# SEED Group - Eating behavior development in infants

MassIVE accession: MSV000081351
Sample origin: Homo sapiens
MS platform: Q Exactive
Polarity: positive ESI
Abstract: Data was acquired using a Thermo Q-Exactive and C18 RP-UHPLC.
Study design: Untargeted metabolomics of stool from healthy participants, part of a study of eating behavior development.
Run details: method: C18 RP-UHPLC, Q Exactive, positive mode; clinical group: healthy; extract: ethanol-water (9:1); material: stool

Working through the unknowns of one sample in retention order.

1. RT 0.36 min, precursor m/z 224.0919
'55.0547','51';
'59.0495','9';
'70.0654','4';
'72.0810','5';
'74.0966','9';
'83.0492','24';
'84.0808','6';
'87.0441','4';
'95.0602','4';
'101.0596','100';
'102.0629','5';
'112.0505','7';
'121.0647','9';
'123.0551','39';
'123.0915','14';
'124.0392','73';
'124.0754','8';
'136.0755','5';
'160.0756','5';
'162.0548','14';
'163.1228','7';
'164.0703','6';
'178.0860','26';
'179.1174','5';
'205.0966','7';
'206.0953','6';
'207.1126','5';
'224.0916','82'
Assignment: C11H14NO4+; most likely C11H14NO4 as [M]+. No structure assigned.
Fragment ions: 224.0916: precursor; 178.0860: C10H12NO2+ (CH2O2 lost); 164.0703: C9H10NO2+ (C2H4O2 lost); 162.0548: C9H8NO2+ (C2H6O2 lost); 160.0756: C10H10NO+ (CH2O2 + H2O lost); 136.0755: C8H10NO+ (C3H4O3 lost); 124.0754: C7H10NO+; 124.0392: C6H6NO2+; 121.0647: C8H9O+; 101.0596: C5H9O2+; 87.0441: C4H7O2+; 84.0808: C5H10N+; 83.0492: C5H7O+; 72.0810: C4H10N+; 70.0654: C4H8N+; 59.0495: C3H7O+; 55.0547: C4H7+
Structure candidates for C11H14NO4 [M]+, most likely first: 0.17 O=C(O)CCCC[n+]1cccc(C(=O)O)c1 (in silico); 0.83 none of these

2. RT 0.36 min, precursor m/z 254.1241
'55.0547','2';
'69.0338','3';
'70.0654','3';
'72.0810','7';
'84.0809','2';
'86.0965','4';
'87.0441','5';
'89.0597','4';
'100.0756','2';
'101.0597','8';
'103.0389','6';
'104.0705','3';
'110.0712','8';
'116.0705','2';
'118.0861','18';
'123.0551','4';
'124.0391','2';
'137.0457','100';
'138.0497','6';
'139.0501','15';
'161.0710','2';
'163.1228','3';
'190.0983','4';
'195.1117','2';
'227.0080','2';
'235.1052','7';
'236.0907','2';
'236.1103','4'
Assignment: [M+NH4]+ of C10H12N4O3; probably Didanosine, O=c1nc[nH]c2c1ncn2C1CCC(CO)O1 or a near isomer.
Fragment ions: 137.0457: C5H5N4O+; 118.0861: C5H12NO2+; 110.0712: C5H8N3+; 103.0389: C4H7O3+; 101.0597: C5H9O2+; 89.0597: C4H9O2+; 87.0441: C4H7O2+; 72.0810: C4H10N+
Structure candidates for C10H12N4O3 [M+NH4]+, most likely first: 0.44 Didanosine, O=c1nc[nH]c2c1ncn2C1CCC(CO)O1; 0.56 none of these

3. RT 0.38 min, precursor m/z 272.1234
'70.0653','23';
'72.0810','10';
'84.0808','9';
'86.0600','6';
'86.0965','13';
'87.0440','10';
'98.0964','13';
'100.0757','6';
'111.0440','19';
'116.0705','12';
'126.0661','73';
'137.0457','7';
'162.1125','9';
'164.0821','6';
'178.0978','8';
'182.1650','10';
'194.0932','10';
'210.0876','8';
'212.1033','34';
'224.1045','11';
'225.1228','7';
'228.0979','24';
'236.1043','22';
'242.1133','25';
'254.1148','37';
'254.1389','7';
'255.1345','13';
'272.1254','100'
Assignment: C11H18N3O5+; most likely C11H17N3O5 as [M+H]+. No structure assigned.
Fragment ions: 272.1254: precursor; 242.1133: C10H16N3O4+ (CH2O lost); 228.0979: C9H14N3O4+ (C2H4O lost); 212.1033: C9H14N3O3+ (C2H4O2 lost); 210.0876: C9H12N3O3+ (C2H6O2 lost); 178.0978: C9H12N3O+ (C2H6O4 lost); 164.0821: C8H10N3O+; 162.1125: C7H16NO3+; 126.0661: C5H8N3O+; 116.0705: C5H10NO2+; 111.0440: C6H7O2+; 100.0757: C5H10NO+; 98.0964: C6H12N+; 87.0440: C4H7O2+; 86.0965: C5H12N+; 86.0600: C4H8NO+; 84.0808: C5H10N+; 72.0810: C4H10N+; 70.0653: C4H8N+
Structure candidates for C11H17N3O5 [M+H]+, most likely first: 0.06 2'-O-Methyl-5-methylcytidine, COC1C(O)C(CO)OC1n1cc(C)c(N)nc1=O; 0.04 CC1CC2C(O)N=C(N)NC23C(O)C(=O)OC1C3O; 0.90 none of these

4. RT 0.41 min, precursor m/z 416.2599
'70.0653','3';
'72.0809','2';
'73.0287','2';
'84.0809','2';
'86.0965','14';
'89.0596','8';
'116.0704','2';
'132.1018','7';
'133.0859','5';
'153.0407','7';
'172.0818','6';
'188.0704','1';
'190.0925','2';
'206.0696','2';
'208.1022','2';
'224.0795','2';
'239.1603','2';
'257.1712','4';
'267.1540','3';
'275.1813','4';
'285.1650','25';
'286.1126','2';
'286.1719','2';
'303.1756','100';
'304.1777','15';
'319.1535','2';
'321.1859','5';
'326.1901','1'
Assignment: Small ions: 132.1018 C6H14NO2+, 89.0596 C4H9O2+, 86.0965 C5H12N+.

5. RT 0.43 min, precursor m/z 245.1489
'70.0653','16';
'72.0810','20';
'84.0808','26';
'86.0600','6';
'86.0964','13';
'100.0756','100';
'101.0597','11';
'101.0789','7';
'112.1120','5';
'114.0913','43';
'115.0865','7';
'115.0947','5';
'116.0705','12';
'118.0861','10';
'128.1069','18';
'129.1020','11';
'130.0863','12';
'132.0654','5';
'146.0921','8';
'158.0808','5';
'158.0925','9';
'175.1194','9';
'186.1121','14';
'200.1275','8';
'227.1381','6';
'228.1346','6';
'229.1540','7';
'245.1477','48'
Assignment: Composition C11H21N2O4+; not identified further. Likely class: Carboxylic acids and derivatives. A better scan would help confirm this.
Fragment ions: 245.1477: precursor; 227.1381: C11H19N2O3+ (H2O lost); 200.1275: C10H18NO3+ (CH3NO lost); 186.1121: C9H16NO3+ (C2H5NO lost); 158.0808: C7H12NO3+ (C4H9NO lost); 132.0654: C5H10NO3+; 130.0863: C6H12NO2+; 129.1020: C6H13N2O+; 128.1069: C7H14NO+; 118.0861: C5H12NO2+; 116.0705: C5H10NO2+; 115.0865: C5H11N2O+; 114.0913: C6H12NO+; 112.1120: C7H14N+; 101.0597: C5H9O2+; 100.0756: C5H10NO+; 86.0964: C5H12N+; 86.0600: C4H8NO+; 84.0808: C5H10N+; 72.0810: C4H10N+; 70.0653: C4H8N+

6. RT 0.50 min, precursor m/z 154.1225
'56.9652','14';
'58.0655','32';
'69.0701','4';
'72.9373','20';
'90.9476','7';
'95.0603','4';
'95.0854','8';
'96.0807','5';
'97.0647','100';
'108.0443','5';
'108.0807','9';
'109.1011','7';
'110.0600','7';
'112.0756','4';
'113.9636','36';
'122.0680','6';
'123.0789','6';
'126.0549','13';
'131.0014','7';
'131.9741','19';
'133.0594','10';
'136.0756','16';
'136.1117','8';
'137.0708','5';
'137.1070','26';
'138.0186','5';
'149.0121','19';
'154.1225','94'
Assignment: Composition C9H16NO+; not identified further.

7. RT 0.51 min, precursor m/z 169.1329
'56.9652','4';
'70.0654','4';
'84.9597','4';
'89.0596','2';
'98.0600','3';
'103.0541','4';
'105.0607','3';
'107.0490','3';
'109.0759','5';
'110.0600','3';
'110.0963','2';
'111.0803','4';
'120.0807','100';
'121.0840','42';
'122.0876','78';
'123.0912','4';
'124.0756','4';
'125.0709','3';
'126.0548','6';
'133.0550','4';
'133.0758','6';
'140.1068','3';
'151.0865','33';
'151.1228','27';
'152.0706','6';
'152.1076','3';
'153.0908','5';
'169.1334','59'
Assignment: C9H17N2O+; most likely C9H16N2O as [M+H]+. No structure assigned.

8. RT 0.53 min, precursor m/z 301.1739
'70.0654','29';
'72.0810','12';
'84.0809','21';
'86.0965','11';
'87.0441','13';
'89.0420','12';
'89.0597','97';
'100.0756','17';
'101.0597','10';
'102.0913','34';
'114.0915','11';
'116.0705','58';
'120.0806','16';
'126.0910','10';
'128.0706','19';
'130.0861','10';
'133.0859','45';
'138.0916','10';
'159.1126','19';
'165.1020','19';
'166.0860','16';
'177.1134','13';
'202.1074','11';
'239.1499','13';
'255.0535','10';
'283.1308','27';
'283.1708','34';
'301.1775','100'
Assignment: Small ions: 165.1020 C9H13N2O+, 159.1126 C7H15N2O2+, 130.0861 C6H12NO2+, 128.0706 C6H10NO2+, 126.0910 C7H12NO+, 120.0806 C8H10N+, 116.0705 C5H10NO2+, 114.0915 C6H12NO+, 102.0913 C5H12NO+, 101.0597 C5H9O2+, 100.0756 C5H10NO+, 89.0597 C4H9O2+, 87.0441 C4H7O2+, 86.0965 C5H12N+, 84.0809 C5H10N+, 72.0810 C4H10N+, 70.0654 C4H8N+.
